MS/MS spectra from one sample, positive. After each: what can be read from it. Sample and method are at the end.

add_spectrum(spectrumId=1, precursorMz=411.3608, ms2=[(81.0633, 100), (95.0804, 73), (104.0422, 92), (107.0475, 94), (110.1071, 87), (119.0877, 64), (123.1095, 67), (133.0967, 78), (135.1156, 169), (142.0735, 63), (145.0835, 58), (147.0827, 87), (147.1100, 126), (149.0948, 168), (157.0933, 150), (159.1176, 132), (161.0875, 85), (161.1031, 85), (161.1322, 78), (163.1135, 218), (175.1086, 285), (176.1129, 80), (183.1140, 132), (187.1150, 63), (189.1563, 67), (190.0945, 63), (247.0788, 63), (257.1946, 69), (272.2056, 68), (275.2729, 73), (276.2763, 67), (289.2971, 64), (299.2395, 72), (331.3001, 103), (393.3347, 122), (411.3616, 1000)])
Tentative composition C29H47O+. This scan alone may not settle the call. tR 11.7 min.

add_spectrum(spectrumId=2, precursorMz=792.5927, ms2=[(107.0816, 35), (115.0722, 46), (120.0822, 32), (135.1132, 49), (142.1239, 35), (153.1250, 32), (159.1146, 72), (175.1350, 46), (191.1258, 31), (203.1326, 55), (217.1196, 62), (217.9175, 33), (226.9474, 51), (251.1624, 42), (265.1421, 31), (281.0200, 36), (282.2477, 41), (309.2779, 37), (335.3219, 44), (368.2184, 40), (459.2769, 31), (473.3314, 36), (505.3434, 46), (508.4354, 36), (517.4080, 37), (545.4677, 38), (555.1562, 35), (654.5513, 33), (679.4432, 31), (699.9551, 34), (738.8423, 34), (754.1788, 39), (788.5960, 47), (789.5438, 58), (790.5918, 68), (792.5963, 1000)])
Tentative composition C44H83NNaO9+. This ion alone may not settle the call. tR 11.8 min.

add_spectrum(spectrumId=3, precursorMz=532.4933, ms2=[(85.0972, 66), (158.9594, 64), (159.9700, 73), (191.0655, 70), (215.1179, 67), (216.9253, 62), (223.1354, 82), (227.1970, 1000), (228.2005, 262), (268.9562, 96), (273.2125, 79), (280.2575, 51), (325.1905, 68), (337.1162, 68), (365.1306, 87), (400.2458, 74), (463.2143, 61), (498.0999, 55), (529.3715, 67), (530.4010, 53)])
Composition C31H66NO5+; not identified further. This scan alone may not settle the call. Some main peaks are unassigned, so the spectrum may be mixed. tR 11.6 min.

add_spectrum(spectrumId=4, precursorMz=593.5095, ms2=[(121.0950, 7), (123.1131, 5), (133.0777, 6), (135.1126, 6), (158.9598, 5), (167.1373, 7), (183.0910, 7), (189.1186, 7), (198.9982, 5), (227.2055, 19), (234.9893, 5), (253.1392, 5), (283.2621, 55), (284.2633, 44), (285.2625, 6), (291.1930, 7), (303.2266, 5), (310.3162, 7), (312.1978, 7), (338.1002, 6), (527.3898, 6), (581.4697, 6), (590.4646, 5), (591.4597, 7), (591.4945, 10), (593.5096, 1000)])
Tentative composition C35H70NaO5+. This ion alone may not settle the call. tR 12.1 min.

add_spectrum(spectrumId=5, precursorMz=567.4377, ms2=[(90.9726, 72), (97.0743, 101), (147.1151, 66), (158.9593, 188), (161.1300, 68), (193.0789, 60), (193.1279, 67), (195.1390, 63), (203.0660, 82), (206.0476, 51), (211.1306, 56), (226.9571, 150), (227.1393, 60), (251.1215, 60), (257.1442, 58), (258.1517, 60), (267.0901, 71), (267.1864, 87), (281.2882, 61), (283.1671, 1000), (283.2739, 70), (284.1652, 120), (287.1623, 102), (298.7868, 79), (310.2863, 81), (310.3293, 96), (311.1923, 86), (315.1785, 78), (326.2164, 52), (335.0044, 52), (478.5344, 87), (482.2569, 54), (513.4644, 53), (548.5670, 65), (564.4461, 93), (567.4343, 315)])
Tentative composition C37H59O4+. Estimated probability 0.59. tR 11.7 min.
Peaks: 283.1671: C19H23O2+; 287.1623: C18H23O3+; 567.4343: C37H59O4+ (precursor)
Ranked candidates: 14% Hericene C, CCCCCCCCCCCCCCCCCC(=O)OCc1cc(OC)c(CC=C(C)CCC=C(C)C)c(O)c1C=O as [M+H-H2O]+; 5% CC(OC(=O)CCC1CCCC1)C1CCC2C3CC=C4CC(OC(=O)CCC5CCCC5)CCC4(C)C3CCC12C as [M+H]+; 81% other

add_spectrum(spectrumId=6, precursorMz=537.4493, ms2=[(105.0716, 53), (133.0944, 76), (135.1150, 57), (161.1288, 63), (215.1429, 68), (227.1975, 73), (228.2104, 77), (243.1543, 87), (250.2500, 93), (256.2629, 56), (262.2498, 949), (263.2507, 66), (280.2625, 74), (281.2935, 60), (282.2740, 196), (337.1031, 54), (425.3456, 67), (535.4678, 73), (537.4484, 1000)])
Tentative composition C31H62NaO5+. This ion alone may not settle the call. Some main peaks are unassigned, so the spectrum may be mixed. tR 11.6 min.

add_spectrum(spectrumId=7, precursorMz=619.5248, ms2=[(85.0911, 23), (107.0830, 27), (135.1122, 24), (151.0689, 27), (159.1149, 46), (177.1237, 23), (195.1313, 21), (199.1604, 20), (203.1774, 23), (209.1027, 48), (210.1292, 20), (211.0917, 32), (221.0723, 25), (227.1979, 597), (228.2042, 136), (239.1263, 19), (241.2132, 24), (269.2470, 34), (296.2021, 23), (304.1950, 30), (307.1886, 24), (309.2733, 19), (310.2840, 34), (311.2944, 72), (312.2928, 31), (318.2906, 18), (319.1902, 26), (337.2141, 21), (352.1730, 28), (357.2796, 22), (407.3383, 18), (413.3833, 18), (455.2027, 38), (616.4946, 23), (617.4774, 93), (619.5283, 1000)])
Tentative composition C39H71O5+. This scan alone may not settle the call. tR 11.7 min.

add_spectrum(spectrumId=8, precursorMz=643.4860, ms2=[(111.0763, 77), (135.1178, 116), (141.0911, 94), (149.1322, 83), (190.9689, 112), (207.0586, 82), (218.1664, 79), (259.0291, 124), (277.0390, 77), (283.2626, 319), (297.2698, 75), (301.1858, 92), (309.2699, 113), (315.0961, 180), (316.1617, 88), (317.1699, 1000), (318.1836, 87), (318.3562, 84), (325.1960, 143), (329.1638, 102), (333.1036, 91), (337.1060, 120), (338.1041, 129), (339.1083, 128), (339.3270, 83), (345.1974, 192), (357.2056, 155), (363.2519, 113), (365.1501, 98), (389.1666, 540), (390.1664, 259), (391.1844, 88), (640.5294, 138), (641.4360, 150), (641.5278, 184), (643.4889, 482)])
Low-mass fragments fit 149.1322 C11H17+, 141.0911 C8H13O2+. tR 12.2 min.

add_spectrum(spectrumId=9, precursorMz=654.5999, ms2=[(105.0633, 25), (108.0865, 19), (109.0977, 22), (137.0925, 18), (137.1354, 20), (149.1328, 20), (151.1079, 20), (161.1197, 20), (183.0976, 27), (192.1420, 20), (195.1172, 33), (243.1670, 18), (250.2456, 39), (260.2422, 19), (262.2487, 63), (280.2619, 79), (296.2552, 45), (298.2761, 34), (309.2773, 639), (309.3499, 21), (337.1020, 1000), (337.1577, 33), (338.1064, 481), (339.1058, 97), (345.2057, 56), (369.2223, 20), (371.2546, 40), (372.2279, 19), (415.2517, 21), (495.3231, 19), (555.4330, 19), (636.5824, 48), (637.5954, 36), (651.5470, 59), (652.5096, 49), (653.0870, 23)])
Tentative composition C40H80NO5+. This scan alone may not settle the call. tR 11.6 min.

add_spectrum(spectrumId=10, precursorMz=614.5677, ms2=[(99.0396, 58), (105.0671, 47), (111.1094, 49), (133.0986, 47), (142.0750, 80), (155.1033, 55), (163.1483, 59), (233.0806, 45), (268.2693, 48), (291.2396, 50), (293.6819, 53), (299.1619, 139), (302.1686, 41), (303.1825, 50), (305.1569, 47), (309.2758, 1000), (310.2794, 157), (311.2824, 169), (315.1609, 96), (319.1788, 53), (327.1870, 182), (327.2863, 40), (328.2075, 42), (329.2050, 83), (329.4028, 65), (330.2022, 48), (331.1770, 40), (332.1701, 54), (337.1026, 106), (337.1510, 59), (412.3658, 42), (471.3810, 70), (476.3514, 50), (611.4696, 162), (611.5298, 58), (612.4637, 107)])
Tentative composition C37H76NO5+. This scan alone may not settle the call. tR 11.6 min.

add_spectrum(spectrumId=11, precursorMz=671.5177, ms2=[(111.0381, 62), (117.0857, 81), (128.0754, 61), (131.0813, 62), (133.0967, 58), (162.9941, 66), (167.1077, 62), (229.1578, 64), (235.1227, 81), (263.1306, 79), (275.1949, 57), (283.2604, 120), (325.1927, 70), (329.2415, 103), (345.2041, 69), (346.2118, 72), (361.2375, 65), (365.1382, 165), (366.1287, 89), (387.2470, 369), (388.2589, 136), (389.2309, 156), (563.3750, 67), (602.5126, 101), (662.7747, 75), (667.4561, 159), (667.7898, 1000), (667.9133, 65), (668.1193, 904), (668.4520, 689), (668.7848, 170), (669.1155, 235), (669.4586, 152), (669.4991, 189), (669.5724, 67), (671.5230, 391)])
Low-mass fragments fit 133.0967 C5H13N2O2+, 131.0813 C5H11N2O2+. tR 12.1 min.

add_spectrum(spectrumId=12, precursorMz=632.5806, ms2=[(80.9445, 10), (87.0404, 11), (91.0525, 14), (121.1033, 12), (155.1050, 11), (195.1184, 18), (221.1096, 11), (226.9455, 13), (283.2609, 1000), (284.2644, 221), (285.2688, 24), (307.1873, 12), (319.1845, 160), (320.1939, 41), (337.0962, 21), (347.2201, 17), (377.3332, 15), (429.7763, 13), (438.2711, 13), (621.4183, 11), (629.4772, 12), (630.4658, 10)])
[M+NH4]+ of C37H74O6; a weak lead is CCCCCCCCCCCCCCCC(=O)OCCOCCOCCOCCOCCCCCCCCCCCCC or something close to it. Class: Fatty Acyls. Estimated probability 0.52. tR 11.9 min.
Peaks: 283.2609: C18H35O2+
Ranked candidates for C37H74O6 [M+NH4]+: 39% CCCCCCCCCCCCCCCC(=O)OCCOCCOCCOCCOCCCCCCCCCCCCC; 61% other

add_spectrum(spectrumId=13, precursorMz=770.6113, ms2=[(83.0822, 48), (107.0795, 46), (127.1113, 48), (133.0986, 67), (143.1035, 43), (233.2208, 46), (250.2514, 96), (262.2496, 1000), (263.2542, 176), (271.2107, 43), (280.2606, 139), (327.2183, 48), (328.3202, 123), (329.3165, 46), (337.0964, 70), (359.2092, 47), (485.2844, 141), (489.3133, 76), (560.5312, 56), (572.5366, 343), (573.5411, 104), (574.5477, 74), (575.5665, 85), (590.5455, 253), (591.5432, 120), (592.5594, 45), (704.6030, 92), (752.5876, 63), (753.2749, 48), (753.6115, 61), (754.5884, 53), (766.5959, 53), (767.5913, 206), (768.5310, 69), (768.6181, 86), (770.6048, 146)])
Composition C44H84NO9+; not identified further. This scan alone may not settle the call. tR 11.8 min.

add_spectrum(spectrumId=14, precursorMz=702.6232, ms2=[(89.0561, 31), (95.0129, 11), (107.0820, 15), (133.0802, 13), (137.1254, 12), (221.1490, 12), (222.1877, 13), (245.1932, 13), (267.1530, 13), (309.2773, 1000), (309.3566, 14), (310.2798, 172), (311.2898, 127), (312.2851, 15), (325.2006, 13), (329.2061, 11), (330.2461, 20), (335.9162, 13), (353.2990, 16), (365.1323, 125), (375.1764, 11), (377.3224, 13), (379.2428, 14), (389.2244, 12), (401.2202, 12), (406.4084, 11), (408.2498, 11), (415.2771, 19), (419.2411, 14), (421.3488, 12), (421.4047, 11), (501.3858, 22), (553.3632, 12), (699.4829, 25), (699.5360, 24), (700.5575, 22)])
Tentative composition C41H84NO7+. Estimated probability 0.55. tR 11.7 min.
Peaks: 309.2773: C20H37O2+

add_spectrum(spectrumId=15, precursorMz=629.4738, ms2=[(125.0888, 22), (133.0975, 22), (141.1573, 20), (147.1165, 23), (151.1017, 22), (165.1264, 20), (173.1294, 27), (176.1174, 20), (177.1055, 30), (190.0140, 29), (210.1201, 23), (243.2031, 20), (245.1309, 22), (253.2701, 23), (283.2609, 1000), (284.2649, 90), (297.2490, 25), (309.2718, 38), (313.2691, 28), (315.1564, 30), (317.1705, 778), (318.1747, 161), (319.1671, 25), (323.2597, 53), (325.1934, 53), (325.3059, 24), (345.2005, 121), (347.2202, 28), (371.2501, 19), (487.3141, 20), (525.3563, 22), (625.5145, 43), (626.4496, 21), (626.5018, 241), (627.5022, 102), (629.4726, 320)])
Tentative composition C39H65O6+. This scan alone may not settle the call. Some main peaks are unassigned, so the spectrum may be mixed. tR 11.6 min.

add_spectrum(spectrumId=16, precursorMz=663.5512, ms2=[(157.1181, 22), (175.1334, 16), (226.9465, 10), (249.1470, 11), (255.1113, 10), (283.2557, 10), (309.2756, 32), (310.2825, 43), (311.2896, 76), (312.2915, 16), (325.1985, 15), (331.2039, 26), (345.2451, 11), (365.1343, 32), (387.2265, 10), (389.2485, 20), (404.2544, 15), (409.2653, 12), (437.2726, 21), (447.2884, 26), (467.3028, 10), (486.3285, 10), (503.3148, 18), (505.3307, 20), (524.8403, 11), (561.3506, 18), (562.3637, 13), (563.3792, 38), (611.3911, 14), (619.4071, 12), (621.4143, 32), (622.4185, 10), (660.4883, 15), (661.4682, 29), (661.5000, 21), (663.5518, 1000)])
Tentative composition C41H75O6+. This scan alone may not settle the call. tR 11.8 min.

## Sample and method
Organism: Homo sapiens
Acquired on: maXis
Study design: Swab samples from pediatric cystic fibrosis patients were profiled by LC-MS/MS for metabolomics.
Clinical group: pediatric cystic fibrosis
Method: maXis LC-MS/MS
Study: Pediatric CF samples
Repository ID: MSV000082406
